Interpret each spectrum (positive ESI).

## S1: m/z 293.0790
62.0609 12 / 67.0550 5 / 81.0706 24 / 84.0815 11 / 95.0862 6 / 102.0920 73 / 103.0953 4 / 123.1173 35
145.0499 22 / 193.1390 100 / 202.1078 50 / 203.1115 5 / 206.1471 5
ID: Fragments with one fitting formula: 145.0499 C6H9O4+, 123.1173 C9H15+, 102.0920 C5H12NO+, 84.0815 C5H10N+, 81.0706 C6H9+. No confident formula. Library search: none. Retention 403 s.

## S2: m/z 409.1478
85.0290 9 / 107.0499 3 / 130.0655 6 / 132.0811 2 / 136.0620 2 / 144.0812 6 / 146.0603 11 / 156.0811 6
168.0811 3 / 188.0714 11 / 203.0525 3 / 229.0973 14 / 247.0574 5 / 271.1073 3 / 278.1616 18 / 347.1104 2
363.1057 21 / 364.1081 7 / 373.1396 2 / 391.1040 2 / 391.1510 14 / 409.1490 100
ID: Ion formula probably C18H26NaO9+. This ion alone may not settle the call. Retention 403 s.

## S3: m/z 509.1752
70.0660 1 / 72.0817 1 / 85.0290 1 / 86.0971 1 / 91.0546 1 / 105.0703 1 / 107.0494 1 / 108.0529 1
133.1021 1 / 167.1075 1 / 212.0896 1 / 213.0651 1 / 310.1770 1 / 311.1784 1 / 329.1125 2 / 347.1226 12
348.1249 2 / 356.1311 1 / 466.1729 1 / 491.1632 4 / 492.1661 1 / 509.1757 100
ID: Neutral losses: C6H10O5 to 347.1226, C6H12O6 to 329.1125. Ion formula probably C21H30N2NaO11+. (p = 0.51). Retention 404 s.

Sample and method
Organism: Cyrtopodium glutiniferum
Acquired on: Q Exactive Plus
Preparation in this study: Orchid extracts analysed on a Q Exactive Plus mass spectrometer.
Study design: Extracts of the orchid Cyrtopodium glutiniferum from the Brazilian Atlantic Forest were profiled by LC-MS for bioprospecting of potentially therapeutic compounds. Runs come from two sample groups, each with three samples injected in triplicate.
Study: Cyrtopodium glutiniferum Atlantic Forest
